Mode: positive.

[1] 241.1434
241.144 29 C13H21O4+ precursor
227.128 30 C12H19O4+
223.169 32
223.133 37 C13H19O3+
209.154 15
209.117 45 C12H17O3+
205.122 14 C13H17O2+
199.097 38 C10H15O4+
195.138 16 C12H19O2+
191.107 63 C12H15O2+
181.122 36 C11H17O2+
181.086 26 C10H13O3+
177.164 14
167.070 13 C9H11O3+
163.112 100 C11H15O+
153.055 17 C8H9O3+
149.096 21 C10H13O+
145.101 24 C11H13+
135.117 42 C10H15+
125.060 16 C7H9O2+
123.117 22 C9H15+
121.101 39 C9H13+
111.044 16 C6H7O2+
107.086 22 C8H11+
95.086 17 C7H11+
93.070 17 C7H9+
85.065 16 C5H9O+
81.070 15 C6H9+
Which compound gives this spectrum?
The ion is C13H21O4+. This scan alone may not settle the call. Observed at 17.4 min.

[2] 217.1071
217.107 100 C10H17O5+ precursor
199.112 32
199.097 9 C10H15O4+
189.128 16
189.091 14
175.112 13
175.076 12
173.081 96 C8H13O4+
171.117 19
171.081 8
161.097 9
157.101 26
155.070 83 C8H11O3+
143.086 11
139.112 21 C9H15O+
133.101 8
131.086 10
129.055 24 C6H9O3+
121.101 18 C9H13+
111.117 56 C8H15+
111.044 36 C6H7O2+
107.086 8 C8H11+
101.060 12 C5H9O2+
95.086 8 C7H11+
89.060 13 C4H9O2+
81.070 8 C6H9+
69.070 35 C5H9+
55.055 7 C4H7+
Annotation?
Ion formula probably C10H17O5+. Observed at 17.4 min.
Ranked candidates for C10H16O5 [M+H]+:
0.19 Lactone G (AA-DEG), O=C1CCCCC(=O)OCCOCCO1
0.81 none of these

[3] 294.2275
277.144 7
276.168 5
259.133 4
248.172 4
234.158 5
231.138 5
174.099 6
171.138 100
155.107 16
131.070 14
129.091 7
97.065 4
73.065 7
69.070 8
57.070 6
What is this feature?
Ion formula probably C14H32NO5+. Another ion of the same compound would help confirm this. Much of the strong signal is not assigned to this ion. Observed at 17.5 min.

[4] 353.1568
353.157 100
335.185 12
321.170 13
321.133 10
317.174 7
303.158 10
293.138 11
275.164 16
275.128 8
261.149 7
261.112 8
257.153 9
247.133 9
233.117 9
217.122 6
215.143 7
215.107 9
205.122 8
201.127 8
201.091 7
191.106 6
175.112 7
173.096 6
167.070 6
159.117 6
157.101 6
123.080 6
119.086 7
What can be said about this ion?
Reads as calcium adduct ion (CaC16H29N2O2S+). Observed at 17.5 min.

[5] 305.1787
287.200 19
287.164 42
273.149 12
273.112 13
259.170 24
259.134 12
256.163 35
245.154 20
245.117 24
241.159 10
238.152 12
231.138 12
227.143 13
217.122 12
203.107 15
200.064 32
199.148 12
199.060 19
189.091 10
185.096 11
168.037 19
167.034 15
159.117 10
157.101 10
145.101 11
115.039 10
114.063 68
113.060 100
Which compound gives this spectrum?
Fragments with one fitting formula: 159.117 C12H15+, 157.101 C12H13+, 145.101 C11H13+, 115.039 C5H7O3+, 113.060 C6H9O2+. Observed at 17.5 min.

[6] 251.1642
251.164 100 C15H23O3+ precursor
233.154 25 C15H21O2+
233.118 12
219.138 13 C14H19O2+
219.102 15
219.066 9
209.096 17
205.159 16 C14H21O+
205.122 14 C13H17O2+
201.091 10
191.143 15 C13H19O+
191.107 32 C12H15O2+
191.071 8
177.127 11 C12H17O+
177.091 13 C11H13O2+
173.096 13 C12H13O+
163.112 13 C11H15O+
163.075 13 C10H11O2+
159.117 11 C12H15+
159.081 10
149.096 9 C10H13O+
145.101 13 C11H13+
135.117 9 C10H15+
121.101 11 C9H13+
119.086 9 C9H11+
109.101 14 C8H13+
95.086 8 C7H11+
59.049 15 C3H7O+
What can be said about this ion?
Likely formula C15H22O3 ([M+H]+, ion C15H23O3+). Observed at 17.5 min.

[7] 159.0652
159.065 100 C7H11O4+ precursor
141.128 12
141.091 39
131.086 58
127.075 38
123.080 23
117.070 17
117.055 16 C5H9O3+
113.096 31
113.060 18 C6H9O2+
109.065 14
103.075 14 C5H11O2+
99.081 56
99.044 18 C5H7O2+
95.086 84
91.054 11
89.060 21 C4H9O2+
85.065 10 C5H9O+
85.028 11 C4H5O2+
81.070 97 C6H9+
79.054 8 C6H7+
71.086 9 C5H11+
71.049 21 C4H7O+
69.070 10 C5H9+
67.054 13 C5H7+
57.070 12 C4H9+
57.034 38 C3H5O+
55.055 9 C4H7+
What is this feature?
Likely formula C7H10O4 ([M+H]+, ion C7H11O4+). Observed at 17.5 min.

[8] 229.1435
229.144 45 C12H21O4+ precursor
215.128 39 C11H19O4+
211.133 59 C12H19O3+
197.118 22 C11H17O3+
193.122 100 C12H17O2+
183.138 22 C11H19O2+
183.117 21
179.107 43 C11H15O2+
175.148 63
175.112 19 C12H15O+
169.122 28 C10H17O2+
169.101 22
165.164 25
165.128 64 C11H17O+
151.112 60 C10H15O+
147.117 50 C11H15+
137.096 27 C9H13O+
135.117 26 C10H15+
133.101 62 C10H13+
131.162 42
130.159 26
123.117 30 C9H15+
119.086 27 C9H11+
109.101 55 C8H13+
107.086 24 C8H11+
95.086 48 C7H11+
83.086 25 C6H11+
81.070 25 C6H9+
Best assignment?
Likely formula C12H20O4 ([M+H]+, ion C12H21O4+). Observed at 17.6 min.

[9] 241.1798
227.128 100
223.169 21 C14H23O2+
223.133 12
209.117 71
205.159 7 C14H21O+
205.122 11
191.107 50
181.122 26 C11H17O2+
177.164 5 C13H21+
173.096 6
167.107 45 C10H15O2+
163.112 51 C11H15O+
153.128 7 C10H17O+
149.133 5 C11H17+
149.096 13
147.117 8 C11H15+
145.101 20 C11H13+
139.112 66 C9H15O+
135.117 18 C10H15+
131.086 10 C10H11+
125.060 15 C7H9O2+
121.101 19 C9H13+
119.086 6 C9H11+
113.060 9 C6H9O2+
107.086 7 C8H11+
97.065 12 C6H9O+
95.086 11 C7H11+
81.070 6 C6H9+
What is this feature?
The ion is C14H25O3+. Observed at 17.6 min.

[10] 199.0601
167.143 29
167.107 100
167.034 99 C8H7O4+
163.148 19
149.133 36
149.096 33
139.112 22
139.075 12
139.039 28 C7H7O3+
131.086 15
125.096 11
123.117 13
121.101 46
115.039 34 C5H7O3+
111.117 49
111.080 12 C7H11O+
111.044 12 C6H7O2+
107.086 37
97.101 13
97.065 13 C6H9O+
95.086 15
93.070 20 C7H9+
85.028 15 C4H5O2+
83.086 29 C6H11+
81.070 18 C6H9+
69.070 57 C5H9+
67.054 10 C5H7+
55.055 11 C4H7+
Identity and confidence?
Likely formula C9H10O5 ([M+H]+, ion C9H11O5+). Observed at 17.6 min.

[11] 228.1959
228.196 36 C13H26NO2+ precursor
168.110 4
140.115 4
130.159 100 C8H20N+
99.044 34 C5H7O2+
Which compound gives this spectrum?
Likely formula C13H25NO2 ([M+H]+, ion C13H26NO2+). Observed at 17.6 min.
Ranked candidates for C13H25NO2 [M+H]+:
0.35 N-octyl-4-oxopentanamide, CCCCCCCCNC(=O)CCC(C)=O
0.65 none of these

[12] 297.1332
297.130 19 C15H21O6+ precursor
279.195 24
279.159 38
265.143 68
265.107 37 C14H17O5+
247.133 53
237.149 29
237.113 100 C13H17O4+
233.118 25 C14H17O3+
229.122 20
223.096 18 C12H15O4+
221.118 42 C13H17O3+
219.138 54 C14H19O2+
209.081 21 C11H13O4+
205.122 33 C13H17O2+
205.086 64 C12H13O3+
201.128 27 C14H17O+
191.107 20 C12H15O2+
189.091 27 C12H13O2+
187.112 22 C13H15O+
177.091 28 C11H13O2+
173.060 49
163.112 19 C11H15O+
161.096 21 C11H13O+
159.117 24 C12H15+
149.096 20 C10H13O+
145.101 17 C11H13+
133.101 19 C10H13+
Identity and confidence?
Likely formula C15H20O6 ([M+H]+, ion C15H21O6+). Observed at 17.6 min.

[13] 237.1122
237.112 17 C13H17O4+ precursor
219.138 19
205.122 100
205.086 30 C12H13O3+
191.143 7
187.148 13
179.106 9 C11H15O2+
177.128 31
177.091 69 C11H13O2+
163.112 12 C11H15O+
163.075 11 C10H11O2+
159.117 42 C12H15+
149.133 12 C11H17+
149.096 10 C10H13O+
145.101 8 C11H13+
145.065 32 C10H9O+
135.117 8 C10H15+
135.080 9 C9H11O+
133.101 8 C10H13+
131.086 8 C10H11+
123.080 10 C8H11O+
121.101 14 C9H13+
119.086 8 C9H11+
117.070 53 C9H9+
109.101 10 C8H13+
107.086 8 C8H11+
95.086 15 C7H11+
81.070 11 C6H9+
What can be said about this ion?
The ion is C13H17O4+. Observed at 17.6 min.

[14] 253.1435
253.143 25 C14H21O4+ precursor
235.169 100
221.117 19 C13H17O3+
217.159 28
207.175 26
207.138 11 C13H19O2+
207.102 11 C12H15O3+
193.159 23
193.122 16 C12H17O2+
189.164 25
177.128 19 C12H17O+
175.148 25 C13H19+
175.112 14 C12H15O+
155.107 16 C9H15O2+
149.133 13 C11H17+
147.117 15 C11H15+
139.075 10 C8H11O2+
137.096 21 C9H13O+
135.117 12 C10H15+
133.101 21 C10H13+
125.096 24 C8H13O+
123.117 12 C9H15+
123.081 12 C8H11O+
121.101 16 C9H13+
119.086 18 C9H11+
109.101 17 C8H13+
107.086 18 C8H11+
95.086 15 C7H11+
Identity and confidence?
Ion formula probably C14H21O4+. Observed at 17.7 min.
Ranked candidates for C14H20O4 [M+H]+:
0.10 7,8a-diacetyl-4a-methyl-3,4,5,6,7,8-hexahydrochromen-2-one, CC(=O)C1CCC2(C)CCC(=O)OC2(C(C)=O)C1
0.90 none of these

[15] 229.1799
215.128 31
211.133 25
211.113 15
201.128 15
197.117 17
193.122 21
183.175 15 C12H23O+
179.107 35
175.148 22 C13H19+
175.112 27
169.101 15
165.164 37 C12H21+
165.127 60 C11H17O+
165.091 39
157.101 21
151.112 38 C10H15O+
147.117 100 C11H15+
137.096 38
133.101 43 C10H13+
123.117 42 C9H15+
121.101 16 C9H13+
119.086 49 C9H11+
109.101 47 C8H13+
105.070 15 C8H9+
95.086 35 C7H11+
83.086 19 C6H11+
81.070 34 C6H9+
69.070 15 C5H9+
Which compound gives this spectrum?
Likely formula C13H24O3 ([M+H]+, ion C13H25O3+). Observed at 17.7 min.

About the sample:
Source given for the study: environmental samples
Run details: extract: PPL solid-phase extraction; method: laboratory 24; material: marine dissolved organic matter, PPL extract
Study: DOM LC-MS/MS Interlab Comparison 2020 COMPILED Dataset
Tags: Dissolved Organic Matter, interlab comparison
